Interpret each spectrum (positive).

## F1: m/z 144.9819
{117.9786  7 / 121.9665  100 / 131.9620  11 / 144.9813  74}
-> Likely inorganic or metal-containing ion. RT 13.3 min.

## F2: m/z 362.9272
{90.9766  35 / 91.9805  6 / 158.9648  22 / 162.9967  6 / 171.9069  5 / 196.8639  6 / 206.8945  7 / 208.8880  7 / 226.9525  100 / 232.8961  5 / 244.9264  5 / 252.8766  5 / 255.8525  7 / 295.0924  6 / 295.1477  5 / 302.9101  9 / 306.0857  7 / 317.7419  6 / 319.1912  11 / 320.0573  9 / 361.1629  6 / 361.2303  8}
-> Likely inorganic or metal-containing ion. A better scan would help confirm this. RT 13.3 min.

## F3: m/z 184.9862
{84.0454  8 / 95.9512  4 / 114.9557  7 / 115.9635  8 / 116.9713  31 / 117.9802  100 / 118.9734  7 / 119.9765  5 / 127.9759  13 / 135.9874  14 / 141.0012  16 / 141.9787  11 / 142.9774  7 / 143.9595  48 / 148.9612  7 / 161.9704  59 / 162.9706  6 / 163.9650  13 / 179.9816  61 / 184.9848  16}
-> Likely inorganic or metal-containing ion. RT 13.3 min.

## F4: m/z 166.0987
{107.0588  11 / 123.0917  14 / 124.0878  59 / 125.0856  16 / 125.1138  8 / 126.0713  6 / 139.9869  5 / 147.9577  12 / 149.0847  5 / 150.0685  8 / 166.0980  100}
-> Precursor loses C2H2O to 124.0878, HNCO to 123.0917. No formula scored well. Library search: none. RT 13.3 min.

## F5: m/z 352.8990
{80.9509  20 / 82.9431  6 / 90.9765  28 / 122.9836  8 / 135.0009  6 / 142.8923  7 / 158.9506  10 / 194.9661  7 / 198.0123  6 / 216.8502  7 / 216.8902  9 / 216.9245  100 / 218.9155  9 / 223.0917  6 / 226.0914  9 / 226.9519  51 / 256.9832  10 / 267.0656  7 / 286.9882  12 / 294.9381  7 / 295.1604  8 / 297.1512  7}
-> Likely inorganic or metal-containing ion. A better scan would help confirm this. RT 13.4 min.

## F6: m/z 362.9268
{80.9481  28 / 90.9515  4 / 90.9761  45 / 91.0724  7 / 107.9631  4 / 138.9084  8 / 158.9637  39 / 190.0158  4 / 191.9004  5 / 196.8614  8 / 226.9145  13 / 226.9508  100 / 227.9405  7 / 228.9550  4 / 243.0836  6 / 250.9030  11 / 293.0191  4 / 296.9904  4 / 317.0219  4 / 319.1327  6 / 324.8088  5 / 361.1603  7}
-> Likely inorganic or metal-containing ion. A better scan would help confirm this. RT 13.4 min.

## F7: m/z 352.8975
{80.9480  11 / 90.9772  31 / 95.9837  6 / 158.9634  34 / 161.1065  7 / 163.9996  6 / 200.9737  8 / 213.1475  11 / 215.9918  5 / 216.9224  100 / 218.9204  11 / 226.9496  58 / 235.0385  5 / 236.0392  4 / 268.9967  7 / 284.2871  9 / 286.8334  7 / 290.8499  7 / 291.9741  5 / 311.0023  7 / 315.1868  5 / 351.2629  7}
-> Likely inorganic or metal-containing ion. RT 13.4 min.

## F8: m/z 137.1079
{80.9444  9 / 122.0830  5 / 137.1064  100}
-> Tentative composition C8H13N2+. A better scan would help confirm this. RT 13.4 min.

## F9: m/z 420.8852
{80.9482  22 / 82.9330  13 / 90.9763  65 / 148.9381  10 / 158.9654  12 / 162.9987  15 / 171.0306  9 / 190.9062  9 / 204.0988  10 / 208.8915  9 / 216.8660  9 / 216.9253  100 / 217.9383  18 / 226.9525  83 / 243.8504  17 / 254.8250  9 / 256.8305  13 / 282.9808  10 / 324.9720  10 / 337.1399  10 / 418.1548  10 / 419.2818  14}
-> Likely inorganic or metal-containing ion. A better scan would help confirm this. RT 13.4 min.

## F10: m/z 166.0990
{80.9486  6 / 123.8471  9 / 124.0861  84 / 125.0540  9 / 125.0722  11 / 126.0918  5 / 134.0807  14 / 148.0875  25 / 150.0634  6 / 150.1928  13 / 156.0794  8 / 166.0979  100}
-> Precursor loses H2O to 148.0875. No formula scored well. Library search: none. RT 13.4 min.

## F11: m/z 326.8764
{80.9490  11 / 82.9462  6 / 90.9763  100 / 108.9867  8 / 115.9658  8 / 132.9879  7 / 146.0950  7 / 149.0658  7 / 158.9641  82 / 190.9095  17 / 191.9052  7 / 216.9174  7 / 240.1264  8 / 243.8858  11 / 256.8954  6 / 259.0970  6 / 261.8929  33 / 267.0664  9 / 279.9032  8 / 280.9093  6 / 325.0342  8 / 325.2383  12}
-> Likely inorganic or metal-containing ion. A better scan would help confirm this. RT 13.5 min.

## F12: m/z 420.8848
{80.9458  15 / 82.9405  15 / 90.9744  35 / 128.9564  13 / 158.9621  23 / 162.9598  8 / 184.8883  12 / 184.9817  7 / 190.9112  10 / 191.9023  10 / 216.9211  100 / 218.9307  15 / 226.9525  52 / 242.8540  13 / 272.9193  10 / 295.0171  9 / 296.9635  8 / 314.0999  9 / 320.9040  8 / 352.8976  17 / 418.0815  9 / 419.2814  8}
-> Likely inorganic or metal-containing ion. A better scan would help confirm this. RT 13.5 min.

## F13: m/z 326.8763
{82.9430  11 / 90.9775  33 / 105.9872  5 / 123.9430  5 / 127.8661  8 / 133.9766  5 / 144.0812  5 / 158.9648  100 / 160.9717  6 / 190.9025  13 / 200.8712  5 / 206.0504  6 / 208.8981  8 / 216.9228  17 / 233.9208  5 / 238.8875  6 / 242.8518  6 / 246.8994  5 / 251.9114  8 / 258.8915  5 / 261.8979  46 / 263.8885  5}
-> Likely inorganic or metal-containing ion. A better scan would help confirm this. RT 13.5 min.

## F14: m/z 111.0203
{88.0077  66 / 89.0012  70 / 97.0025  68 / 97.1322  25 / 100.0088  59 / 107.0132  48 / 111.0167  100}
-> Tentative composition C2H8O3P+. A better scan would help confirm this. RT 13.5 min.

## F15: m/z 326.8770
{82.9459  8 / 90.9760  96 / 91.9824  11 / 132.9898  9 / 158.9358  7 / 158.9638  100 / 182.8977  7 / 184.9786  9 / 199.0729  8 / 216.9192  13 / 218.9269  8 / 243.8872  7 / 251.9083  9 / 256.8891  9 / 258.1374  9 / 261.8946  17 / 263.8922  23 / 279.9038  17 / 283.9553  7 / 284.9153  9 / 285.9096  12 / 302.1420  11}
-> Likely inorganic or metal-containing ion. A better scan would help confirm this. RT 13.5 min.

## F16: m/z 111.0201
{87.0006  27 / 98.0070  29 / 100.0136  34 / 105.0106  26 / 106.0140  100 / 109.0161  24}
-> Tentative composition C2H8O3P+. RT 13.5 min.

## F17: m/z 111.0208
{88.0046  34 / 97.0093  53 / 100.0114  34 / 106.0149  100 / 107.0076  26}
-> Tentative composition C2H8O3P+. A better scan would help confirm this. RT 13.5 min.

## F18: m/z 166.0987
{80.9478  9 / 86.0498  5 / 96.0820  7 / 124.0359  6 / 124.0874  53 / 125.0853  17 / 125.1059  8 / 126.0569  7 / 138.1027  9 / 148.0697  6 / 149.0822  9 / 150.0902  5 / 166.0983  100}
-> Precursor loses CO to 138.1027, C2H2O to 124.0874. No formula scored well. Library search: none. RT 13.5 min.

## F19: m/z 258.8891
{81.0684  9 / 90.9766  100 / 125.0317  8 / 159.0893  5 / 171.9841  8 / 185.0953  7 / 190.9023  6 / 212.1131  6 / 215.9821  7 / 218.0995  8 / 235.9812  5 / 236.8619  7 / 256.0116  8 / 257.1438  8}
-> Probably not a sample metabolite as such: salt cluster ion, CH5O4Cl2Na3K+. A better scan would help confirm this. RT 13.5 min.

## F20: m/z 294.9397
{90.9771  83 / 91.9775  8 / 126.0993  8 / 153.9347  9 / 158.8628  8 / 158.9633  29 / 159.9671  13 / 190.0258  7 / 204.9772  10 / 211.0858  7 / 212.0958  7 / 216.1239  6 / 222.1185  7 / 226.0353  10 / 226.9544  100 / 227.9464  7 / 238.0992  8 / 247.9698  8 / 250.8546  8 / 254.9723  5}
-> Likely inorganic or metal-containing ion. RT 13.6 min.

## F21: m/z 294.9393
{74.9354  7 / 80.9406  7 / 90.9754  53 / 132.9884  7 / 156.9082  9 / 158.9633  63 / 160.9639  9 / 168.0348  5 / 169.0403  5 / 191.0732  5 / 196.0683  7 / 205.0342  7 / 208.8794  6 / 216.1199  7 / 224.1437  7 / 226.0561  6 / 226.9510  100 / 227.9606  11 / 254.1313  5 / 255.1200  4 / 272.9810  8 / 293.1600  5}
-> Likely inorganic or metal-containing ion. RT 13.6 min.

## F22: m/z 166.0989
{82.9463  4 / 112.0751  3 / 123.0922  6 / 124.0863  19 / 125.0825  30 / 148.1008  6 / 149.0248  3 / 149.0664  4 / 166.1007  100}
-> Precursor loses HNCO to 123.0922. No formula scored well. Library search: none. RT 13.6 min.

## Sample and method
Sample origin: Mus musculus
MS platform: maXis
Sample metadata: health: autism spectrum disorder model
Study: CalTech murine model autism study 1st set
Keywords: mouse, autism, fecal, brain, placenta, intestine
